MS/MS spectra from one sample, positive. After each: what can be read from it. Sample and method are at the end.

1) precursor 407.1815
69.0582 3
70.0659 12 C4H8N+
72.0816 15 C4H10N+
89.1079 4
98.0606 6 C5H8NO+
111.0444 2
115.0872 5 C5H11N2O+
127.0868 3
135.0441 3
139.0390 9 C7H7O3+
145.0286 4 C9H5O2+
163.0389 100 C9H7O3+
192.0656 4
233.1047 6
250.1311 21 C13H18N2O3+•
251.1394 5 C13H19N2O3+
389.1710 6 C20H25N2O6+ (H2O lost)
407.1811 47 C20H27N2O7+ precursor
ID: C20H27N2O7+; most likely C20H26N2O7 as [M+H]+. No structure assigned. Energy setting: 27.5.

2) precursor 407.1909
67.0551 34 C5H7+
69.0343 15 C4H5O+
71.0500 71 C4H7O+
81.0707 100 C6H9+
85.0292 32 C4H5O2+
97.0654 70 C6H9O+
99.0810 25 C6H11O+
105.0188 15 C3H5O4+
114.1029 26
123.1170 30 C9H15+
127.0394 22 C6H7O3+
141.1275 63 C9H17O+
159.1381 21 C9H19O2+
163.0390 45 C9H7O3+
211.0963 19 C11H15O4+
215.0705 92 C13H11O3+
259.0968 52 C15H15O4+
277.1071 53 C15H17O5+
ID: Ion formula probably C18H31O10+. Energy setting: 27.5.

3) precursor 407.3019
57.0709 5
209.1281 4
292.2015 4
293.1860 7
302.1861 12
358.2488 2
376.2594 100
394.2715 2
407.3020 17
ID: Neutral losses: CH5N to 376.2594. Ranked ion formulas (unconfirmed): C22H39N4O3+, score 0.51. Top candidate: [M+H]+ of C22H38N4O3. Under C22H39N4O3+: fragments: 376.2594 C21H34N3O3+, 293.1860 C16H25N2O3+, 292.2015 C16H26N3O2+, 209.1281 C11H17N2O2+, 57.0709 C4H9+. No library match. Energy setting: 27.5.

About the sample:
Organism listed for the study: Selaginella moellendorffii
Acquired on: Q Exactive
Dataset: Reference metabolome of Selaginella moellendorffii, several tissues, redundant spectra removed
